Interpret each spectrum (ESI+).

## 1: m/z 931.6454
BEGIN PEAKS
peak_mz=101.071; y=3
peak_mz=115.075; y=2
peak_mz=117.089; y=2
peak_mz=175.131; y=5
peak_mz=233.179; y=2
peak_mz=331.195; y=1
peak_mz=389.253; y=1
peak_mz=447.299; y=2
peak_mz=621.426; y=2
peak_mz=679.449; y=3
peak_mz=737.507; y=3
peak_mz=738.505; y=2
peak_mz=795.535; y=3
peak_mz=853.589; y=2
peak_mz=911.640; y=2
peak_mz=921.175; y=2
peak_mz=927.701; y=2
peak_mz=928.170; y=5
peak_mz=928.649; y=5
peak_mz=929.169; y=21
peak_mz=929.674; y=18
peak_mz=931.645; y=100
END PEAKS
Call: Small ions: 115.075 C6H11O2+, 101.071 C4H9N2O+. RT 9.5 min.

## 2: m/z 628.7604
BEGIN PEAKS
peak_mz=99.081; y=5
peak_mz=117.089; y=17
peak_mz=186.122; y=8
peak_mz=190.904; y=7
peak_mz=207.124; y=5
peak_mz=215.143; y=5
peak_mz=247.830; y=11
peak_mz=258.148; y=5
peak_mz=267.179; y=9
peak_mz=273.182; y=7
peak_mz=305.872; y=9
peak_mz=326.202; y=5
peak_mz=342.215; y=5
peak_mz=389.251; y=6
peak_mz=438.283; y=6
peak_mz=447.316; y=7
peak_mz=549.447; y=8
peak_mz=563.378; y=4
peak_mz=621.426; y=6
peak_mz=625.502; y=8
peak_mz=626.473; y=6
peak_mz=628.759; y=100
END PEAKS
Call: Reads as inorganic or metal-containing ion. This scan alone may not settle the call. RT 9.5 min.

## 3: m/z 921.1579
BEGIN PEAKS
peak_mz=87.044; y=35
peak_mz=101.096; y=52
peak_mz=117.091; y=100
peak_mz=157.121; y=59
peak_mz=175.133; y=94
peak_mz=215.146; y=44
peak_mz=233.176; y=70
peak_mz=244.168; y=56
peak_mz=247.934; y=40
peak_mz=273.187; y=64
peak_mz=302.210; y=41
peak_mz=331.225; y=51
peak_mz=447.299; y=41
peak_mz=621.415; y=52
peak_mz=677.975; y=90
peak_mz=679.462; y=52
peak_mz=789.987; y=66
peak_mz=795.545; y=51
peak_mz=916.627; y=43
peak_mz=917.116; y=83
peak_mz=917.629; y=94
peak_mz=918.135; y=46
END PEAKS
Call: Small ions: 117.091 C6H13O2+, 101.096 C6H13O+, 87.044 C4H7O2+. RT 9.5 min.

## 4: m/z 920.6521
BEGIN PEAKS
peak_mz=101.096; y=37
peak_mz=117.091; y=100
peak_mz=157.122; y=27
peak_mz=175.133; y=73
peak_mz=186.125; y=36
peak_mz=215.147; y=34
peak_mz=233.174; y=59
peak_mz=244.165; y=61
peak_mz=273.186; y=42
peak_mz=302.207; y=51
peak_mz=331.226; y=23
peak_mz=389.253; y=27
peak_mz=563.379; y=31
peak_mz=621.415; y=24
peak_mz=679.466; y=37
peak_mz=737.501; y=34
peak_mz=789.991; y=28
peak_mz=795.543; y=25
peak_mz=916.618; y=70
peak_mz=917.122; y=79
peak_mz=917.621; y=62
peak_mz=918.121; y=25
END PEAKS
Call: Small ions: 157.122 C9H17O2+, 117.091 C6H13O2+, 101.096 C6H13O+. RT 9.5 min.

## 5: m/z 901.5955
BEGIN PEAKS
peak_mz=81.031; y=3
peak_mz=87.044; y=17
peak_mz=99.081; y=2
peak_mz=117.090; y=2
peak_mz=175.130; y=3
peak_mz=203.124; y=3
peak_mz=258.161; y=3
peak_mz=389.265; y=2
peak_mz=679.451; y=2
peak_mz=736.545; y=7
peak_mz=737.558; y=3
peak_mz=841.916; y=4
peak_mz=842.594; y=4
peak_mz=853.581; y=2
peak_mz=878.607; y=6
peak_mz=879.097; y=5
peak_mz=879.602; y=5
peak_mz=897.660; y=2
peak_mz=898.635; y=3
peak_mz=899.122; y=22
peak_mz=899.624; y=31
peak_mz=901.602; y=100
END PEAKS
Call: Small ions: 87.044 C4H7O2+. RT 9.5 min.

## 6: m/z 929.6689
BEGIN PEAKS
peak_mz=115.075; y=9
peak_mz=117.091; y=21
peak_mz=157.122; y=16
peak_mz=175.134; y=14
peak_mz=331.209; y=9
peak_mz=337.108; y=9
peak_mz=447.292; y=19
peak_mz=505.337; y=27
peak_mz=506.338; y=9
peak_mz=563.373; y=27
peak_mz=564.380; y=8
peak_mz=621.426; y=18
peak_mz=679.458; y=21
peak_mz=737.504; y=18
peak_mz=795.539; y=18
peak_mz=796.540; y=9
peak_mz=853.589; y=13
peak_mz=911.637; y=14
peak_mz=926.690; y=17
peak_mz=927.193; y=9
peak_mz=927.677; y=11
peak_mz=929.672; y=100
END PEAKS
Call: Small ions: 157.122 C9H17O2+, 117.091 C6H13O2+, 115.075 C6H11O2+. RT 9.5 min.

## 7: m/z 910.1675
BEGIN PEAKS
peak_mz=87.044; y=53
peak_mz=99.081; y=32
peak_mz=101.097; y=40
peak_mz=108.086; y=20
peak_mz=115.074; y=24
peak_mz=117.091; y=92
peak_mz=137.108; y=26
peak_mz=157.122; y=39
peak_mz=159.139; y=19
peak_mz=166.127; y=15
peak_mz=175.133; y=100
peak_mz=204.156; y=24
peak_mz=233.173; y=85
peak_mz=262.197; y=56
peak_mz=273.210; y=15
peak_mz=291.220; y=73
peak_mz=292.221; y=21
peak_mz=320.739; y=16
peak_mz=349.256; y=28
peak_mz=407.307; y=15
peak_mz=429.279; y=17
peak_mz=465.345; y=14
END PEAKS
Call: Small ions: 157.122 C9H17O2+, 117.091 C6H13O2+, 99.081 C6H11O+, 87.044 C4H7O2+. RT 9.5 min.

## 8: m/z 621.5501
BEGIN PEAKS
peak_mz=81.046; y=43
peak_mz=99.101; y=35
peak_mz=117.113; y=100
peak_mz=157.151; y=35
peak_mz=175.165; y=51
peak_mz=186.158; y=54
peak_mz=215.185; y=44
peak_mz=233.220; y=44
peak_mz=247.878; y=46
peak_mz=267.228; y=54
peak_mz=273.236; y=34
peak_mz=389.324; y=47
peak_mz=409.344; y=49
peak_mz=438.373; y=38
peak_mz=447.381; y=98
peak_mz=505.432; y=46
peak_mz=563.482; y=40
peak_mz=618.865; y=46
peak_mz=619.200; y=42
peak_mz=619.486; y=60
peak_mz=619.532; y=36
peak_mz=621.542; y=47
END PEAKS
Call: Small ions: 117.113 C4H13N4+. RT 9.5 min.

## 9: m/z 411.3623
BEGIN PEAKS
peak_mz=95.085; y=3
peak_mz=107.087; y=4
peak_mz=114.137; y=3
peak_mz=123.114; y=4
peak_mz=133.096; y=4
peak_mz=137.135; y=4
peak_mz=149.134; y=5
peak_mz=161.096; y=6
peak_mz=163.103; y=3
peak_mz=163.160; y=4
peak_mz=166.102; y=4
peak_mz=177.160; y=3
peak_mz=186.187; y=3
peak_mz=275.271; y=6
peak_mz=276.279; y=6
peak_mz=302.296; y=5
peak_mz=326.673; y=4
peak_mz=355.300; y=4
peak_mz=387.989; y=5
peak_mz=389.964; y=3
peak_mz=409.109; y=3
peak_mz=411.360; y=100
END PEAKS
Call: Ion formula probably C29H47O+. RT 9.6 min.

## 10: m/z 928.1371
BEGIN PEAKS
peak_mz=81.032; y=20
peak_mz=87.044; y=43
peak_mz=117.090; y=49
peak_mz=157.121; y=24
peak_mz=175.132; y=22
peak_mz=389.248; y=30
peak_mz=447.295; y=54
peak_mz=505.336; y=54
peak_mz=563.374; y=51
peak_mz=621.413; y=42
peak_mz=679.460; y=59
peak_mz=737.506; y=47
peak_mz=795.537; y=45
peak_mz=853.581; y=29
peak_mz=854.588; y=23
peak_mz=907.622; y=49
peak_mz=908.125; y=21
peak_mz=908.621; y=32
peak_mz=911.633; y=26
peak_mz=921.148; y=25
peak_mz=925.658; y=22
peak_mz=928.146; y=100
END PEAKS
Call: Small ions: 87.044 C4H7O2+. RT 9.6 min.

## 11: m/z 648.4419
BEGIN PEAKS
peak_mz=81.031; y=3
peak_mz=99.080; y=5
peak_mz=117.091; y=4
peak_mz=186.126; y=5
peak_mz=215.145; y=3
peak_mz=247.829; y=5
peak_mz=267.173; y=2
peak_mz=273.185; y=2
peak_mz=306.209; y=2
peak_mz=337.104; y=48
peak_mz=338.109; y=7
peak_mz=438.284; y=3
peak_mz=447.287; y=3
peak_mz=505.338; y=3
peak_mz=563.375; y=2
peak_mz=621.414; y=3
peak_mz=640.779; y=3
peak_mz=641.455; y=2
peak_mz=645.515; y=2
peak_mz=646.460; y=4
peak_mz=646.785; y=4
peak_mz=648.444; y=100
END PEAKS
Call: Small ions: 117.091 C6H13O2+, 99.080 C6H11O+. RT 9.7 min.

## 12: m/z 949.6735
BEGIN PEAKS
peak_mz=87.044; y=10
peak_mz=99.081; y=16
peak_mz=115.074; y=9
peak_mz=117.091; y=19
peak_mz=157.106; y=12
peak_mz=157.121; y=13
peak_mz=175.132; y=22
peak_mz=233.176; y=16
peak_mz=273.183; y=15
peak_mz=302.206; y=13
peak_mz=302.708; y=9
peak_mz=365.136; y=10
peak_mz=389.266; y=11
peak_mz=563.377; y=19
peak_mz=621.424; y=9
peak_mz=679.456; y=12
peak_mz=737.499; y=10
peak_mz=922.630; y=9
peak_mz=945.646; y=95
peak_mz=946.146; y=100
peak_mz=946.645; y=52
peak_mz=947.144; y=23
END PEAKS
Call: Small ions: 117.091 C6H13O2+, 87.044 C4H7O2+. RT 9.7 min.

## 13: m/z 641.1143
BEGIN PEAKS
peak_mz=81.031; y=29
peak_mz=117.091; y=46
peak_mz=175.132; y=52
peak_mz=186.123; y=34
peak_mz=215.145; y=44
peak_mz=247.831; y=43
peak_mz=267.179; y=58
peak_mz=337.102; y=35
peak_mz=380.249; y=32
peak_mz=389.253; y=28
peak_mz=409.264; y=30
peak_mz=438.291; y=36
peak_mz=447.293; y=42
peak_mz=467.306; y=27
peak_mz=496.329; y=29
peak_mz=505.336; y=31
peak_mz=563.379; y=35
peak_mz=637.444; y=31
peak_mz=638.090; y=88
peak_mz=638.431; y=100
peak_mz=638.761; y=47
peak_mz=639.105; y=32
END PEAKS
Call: Ion formula probably C30H25O16+. This scan alone may not settle the call. Much of the strong signal is not assigned to this ion. RT 9.7 min.

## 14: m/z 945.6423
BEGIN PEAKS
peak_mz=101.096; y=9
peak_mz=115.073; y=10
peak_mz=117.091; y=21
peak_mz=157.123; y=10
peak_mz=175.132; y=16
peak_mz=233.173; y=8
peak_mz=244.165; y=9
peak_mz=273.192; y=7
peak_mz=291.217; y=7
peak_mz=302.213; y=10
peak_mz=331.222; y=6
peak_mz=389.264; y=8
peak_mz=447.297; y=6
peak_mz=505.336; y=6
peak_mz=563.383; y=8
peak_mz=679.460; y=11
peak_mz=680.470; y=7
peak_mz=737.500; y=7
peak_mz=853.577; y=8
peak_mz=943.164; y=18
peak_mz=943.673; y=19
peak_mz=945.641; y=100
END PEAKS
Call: Small ions: 117.091 C6H13O2+, 101.096 C6H13O+. RT 9.7 min.

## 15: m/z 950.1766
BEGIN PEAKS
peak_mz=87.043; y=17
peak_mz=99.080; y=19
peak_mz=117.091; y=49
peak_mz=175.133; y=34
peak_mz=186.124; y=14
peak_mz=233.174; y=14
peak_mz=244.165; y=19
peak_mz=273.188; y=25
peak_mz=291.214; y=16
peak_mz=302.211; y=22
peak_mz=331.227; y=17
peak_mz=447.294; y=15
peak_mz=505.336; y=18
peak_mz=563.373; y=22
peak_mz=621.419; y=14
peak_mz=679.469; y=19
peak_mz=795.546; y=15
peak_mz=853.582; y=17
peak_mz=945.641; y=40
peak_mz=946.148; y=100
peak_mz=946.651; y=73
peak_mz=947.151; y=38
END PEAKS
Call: Small ions: 117.091 C6H13O2+, 99.080 C6H11O+. RT 9.7 min.

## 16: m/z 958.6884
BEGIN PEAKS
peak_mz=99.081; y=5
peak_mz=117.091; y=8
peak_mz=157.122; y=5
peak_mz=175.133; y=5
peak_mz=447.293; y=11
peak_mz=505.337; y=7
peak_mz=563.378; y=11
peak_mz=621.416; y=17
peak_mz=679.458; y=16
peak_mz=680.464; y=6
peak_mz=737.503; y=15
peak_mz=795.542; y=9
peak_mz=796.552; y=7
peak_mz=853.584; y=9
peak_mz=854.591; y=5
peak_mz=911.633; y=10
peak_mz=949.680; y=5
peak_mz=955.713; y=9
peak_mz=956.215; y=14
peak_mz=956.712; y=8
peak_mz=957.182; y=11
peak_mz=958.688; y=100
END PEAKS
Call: Small ions: 157.122 C9H17O2+, 117.091 C6H13O2+. RT 9.7 min.

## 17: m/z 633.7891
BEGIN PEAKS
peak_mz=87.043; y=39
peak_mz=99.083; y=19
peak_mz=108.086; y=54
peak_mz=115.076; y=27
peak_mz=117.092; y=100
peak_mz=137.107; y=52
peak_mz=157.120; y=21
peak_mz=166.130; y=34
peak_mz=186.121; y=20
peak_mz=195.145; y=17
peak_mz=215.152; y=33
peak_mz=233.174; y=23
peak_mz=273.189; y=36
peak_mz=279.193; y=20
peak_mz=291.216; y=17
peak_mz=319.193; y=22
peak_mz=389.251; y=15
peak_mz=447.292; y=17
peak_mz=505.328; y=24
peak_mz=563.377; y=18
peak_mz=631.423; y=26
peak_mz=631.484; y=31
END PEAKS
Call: Small ions: 137.107 C8H13N2+. RT 9.7 min.

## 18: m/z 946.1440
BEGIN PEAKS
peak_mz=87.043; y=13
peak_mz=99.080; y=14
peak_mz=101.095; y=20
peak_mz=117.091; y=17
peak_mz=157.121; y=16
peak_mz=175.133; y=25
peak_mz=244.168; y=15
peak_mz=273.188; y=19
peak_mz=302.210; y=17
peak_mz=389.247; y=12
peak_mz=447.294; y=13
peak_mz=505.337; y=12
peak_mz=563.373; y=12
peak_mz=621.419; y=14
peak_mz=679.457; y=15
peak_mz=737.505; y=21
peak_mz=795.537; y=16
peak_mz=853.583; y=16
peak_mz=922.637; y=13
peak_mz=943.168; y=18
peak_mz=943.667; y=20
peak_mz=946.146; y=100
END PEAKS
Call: Small ions: 117.091 C6H13O2+, 99.080 C6H11O+. RT 9.7 min.

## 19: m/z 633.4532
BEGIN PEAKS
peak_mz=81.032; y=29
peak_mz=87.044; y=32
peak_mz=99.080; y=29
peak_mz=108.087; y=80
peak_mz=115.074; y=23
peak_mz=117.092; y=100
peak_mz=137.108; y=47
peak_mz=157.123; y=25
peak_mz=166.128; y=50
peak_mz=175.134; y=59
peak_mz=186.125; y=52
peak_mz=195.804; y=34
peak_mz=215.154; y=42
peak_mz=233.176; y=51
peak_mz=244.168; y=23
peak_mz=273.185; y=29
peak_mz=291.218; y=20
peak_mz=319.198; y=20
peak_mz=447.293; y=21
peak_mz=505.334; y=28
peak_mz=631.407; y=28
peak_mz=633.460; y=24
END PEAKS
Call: Small ions: 99.080 C6H11O+, 87.044 C4H7O2+. RT 9.7 min.

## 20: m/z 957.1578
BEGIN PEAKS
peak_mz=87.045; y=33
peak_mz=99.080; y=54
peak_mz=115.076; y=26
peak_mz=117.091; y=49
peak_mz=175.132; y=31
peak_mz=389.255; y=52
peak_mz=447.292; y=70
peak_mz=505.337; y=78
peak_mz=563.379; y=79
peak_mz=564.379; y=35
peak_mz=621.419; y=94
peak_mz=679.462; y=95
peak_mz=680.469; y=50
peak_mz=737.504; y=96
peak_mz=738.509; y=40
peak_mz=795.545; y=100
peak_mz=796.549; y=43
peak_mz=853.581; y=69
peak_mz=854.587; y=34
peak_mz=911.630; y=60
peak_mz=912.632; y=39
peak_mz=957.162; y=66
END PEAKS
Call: Small ions: 117.091 C6H13O2+, 115.076 C6H11O2+, 99.080 C6H11O+. RT 9.8 min.

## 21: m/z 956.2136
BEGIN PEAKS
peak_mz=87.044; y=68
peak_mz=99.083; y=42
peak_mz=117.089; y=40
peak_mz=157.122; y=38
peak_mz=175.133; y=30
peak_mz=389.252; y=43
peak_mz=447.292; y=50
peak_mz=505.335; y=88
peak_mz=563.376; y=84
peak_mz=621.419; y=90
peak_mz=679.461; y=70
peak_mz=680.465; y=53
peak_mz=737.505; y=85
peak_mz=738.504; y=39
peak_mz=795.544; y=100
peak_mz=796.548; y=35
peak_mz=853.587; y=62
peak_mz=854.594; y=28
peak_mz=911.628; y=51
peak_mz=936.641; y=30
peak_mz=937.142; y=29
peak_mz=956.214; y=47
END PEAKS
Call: Small ions: 157.122 C9H17O2+, 87.044 C4H7O2+. RT 9.8 min.

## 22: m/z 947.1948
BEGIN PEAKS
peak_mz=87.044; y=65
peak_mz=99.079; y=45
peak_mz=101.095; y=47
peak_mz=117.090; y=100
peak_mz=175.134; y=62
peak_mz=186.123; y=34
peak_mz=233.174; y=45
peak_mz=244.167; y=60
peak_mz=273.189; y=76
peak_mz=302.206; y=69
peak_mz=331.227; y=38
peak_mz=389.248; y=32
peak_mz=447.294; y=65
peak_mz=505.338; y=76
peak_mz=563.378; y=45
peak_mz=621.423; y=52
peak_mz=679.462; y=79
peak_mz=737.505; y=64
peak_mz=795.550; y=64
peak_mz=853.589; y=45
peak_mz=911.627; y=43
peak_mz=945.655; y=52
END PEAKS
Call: Small ions: 87.044 C4H7O2+. RT 9.8 min.

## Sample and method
Source: Homo sapiens
Instrument: maXis
Study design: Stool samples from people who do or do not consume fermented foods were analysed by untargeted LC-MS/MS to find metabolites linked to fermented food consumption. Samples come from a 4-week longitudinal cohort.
Material: feces
Study: Danone fermentation study
Keywords: fecal, fermentation, fermented foods
